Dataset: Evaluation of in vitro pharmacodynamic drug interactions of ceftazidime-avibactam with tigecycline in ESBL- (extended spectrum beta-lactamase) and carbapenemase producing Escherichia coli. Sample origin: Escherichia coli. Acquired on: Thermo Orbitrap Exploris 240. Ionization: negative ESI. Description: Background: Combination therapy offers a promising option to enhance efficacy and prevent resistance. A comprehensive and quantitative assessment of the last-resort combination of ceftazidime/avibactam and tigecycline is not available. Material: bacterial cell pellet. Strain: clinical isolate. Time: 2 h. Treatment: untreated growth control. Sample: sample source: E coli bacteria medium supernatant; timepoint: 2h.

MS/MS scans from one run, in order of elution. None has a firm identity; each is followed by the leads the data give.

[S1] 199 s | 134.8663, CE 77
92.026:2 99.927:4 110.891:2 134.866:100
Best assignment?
Likely inorganic or metal-containing ion. This scan alone may not settle the call. The spectrum may be mixed.

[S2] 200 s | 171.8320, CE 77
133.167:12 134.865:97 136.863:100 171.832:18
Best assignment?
Likely inorganic or metal-containing ion. This scan alone may not settle the call.

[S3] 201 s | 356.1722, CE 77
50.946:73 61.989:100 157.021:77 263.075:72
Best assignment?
Tentative composition C17H26NO7-. This scan alone may not settle the call.

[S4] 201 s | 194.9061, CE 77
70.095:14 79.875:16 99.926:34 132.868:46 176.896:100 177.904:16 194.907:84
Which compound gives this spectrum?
Likely inorganic or metal-containing ion. This scan alone may not settle the call.

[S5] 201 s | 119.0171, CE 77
59.967:10 60.975:13[CHOS- loss of C3H6O] 76.970:57[CHO2S- loss of C3H6] 119.017:100[precursor]
Which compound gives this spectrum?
Tentative composition C4H7O2S-.

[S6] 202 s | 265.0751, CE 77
59.014:100[C2H3O2-] 96.960:18[HO4S-] 258.216:9
Best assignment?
Tentative composition C10H17O6S-.

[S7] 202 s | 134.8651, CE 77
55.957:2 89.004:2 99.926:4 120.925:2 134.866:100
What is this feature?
Likely inorganic or metal-containing ion. The spectrum may be mixed.

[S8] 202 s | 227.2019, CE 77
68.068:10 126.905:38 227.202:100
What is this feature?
Ion formula C14H27O2-; adduct and structure open. This scan alone may not settle the call.
